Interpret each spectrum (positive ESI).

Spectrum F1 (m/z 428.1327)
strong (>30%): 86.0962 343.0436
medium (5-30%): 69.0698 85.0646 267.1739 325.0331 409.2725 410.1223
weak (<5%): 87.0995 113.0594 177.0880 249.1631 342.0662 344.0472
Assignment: Best ion formula, uncertain: C22H22NO8+. A better scan would help confirm this. Estimated probability 0.85. RT 4.7 min.
Peak formulas, by exact mass: 69.0698: C5H9+; 85.0646: C5H9O+; 86.0962: C5H12N+; 325.0331: C17H9O7+; 343.0436: C17H11O8+ (loss of C5H11N); 410.1223: C22H20NO7+ (loss of H2O)

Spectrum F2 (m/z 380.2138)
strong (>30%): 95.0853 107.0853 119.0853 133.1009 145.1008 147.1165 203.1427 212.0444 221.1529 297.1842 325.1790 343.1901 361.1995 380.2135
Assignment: The ion is C21H31O6+. What was isolated is the M+1 isotope of that ion. Estimated probability 0.92. RT 4.7 min.

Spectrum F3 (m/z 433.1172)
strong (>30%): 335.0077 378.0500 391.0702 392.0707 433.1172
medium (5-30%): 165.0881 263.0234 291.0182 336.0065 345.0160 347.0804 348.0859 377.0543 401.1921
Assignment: Neutral losses: C3H6 to 391.0702, C4H8 to 377.0543. RT 4.7 min.

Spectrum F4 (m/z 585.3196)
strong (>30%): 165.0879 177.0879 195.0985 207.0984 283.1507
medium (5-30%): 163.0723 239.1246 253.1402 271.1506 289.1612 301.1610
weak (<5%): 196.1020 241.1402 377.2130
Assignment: Not annotated. RT 4.7 min.

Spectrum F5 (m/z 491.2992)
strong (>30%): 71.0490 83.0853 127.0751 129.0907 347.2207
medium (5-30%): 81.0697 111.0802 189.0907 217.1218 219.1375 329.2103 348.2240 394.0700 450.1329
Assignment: Best ion formula, uncertain: C28H43O7+. Estimated probability 0.81. RT 4.8 min.
Peak formulas, by exact mass: 71.0490: C4H7O+; 81.0697: C6H9+; 83.0853: C6H11+; 111.0802: C7H11O+; 127.0751: C7H11O2+; 129.0907: C7H13O2+; 189.0907: C12H13O2+; 217.1218: C14H17O2+; 219.1375: C14H19O2+; 329.2103: C21H29O3+; 347.2207: C21H31O4+

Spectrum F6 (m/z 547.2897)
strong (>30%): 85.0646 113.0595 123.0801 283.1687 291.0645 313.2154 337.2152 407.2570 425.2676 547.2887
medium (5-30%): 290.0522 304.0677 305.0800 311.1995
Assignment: Best ion formula, uncertain: C30H43O9+. Estimated probability 0.59. RT 4.8 min.
Peak formulas, by exact mass: 85.0646: C5H9O+; 113.0595: C6H9O2+; 123.0801: C8H11O+; 283.1687: C19H23O2+; 291.0645: C18H11O4+; 311.1995: C21H27O2+; 313.2154: C21H29O2+; 337.2152: C23H29O2+; 407.2570: C27H35O3+; 425.2676: C27H37O4+; 547.2887: C30H43O9+ precursor

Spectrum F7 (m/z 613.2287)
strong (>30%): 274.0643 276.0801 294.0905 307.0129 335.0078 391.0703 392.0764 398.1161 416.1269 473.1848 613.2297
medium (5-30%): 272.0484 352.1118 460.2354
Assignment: Not annotated. RT 4.8 min.

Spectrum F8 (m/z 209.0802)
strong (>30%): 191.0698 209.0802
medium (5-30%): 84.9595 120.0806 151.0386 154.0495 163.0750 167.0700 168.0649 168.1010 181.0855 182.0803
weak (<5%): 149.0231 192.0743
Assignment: Likely formula C11H12O4 ([M+H]+, ion C11H13O4+). Estimated probability 0.84. RT 4.8 min.
Peak formulas, by exact mass: 149.0231: C8H5O3+ (loss of C3H8O); 151.0386: C8H7O3+ (loss of C3H6O); 163.0750: C10H11O2+ (loss of CH2O2); 167.0700: C9H11O3+ (loss of C2H2O); 181.0855: C10H13O3+ (loss of CO); 191.0698: C11H11O3+ (loss of H2O); 209.0802: C11H13O4+ precursor
Possible structures for C11H12O4 [M+H]+ (probability): 6-Methoxymellein, COc1cc(O)c2c(c1)CC(C)OC2=O 6%; Monaschromone, Cc1c(O)cc2c(c1O)C(=O)OC(C)C2 4%; 2,4-dihydroxy-3-methyl-6-(2-oxopropyl)benzaldehyde, CC(=O)Cc1cc(O)c(C)c(O)c1C=O 3%; none of these 87%

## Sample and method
Organism or sample type: Alternaria
MS platform: Q Exactive
Preparation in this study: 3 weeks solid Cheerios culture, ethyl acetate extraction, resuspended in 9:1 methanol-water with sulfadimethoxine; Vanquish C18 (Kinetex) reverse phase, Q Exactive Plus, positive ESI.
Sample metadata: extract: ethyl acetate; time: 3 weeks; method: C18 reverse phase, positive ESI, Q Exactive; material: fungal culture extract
Title: Chemical and Genetic Fungal Diversity
Repository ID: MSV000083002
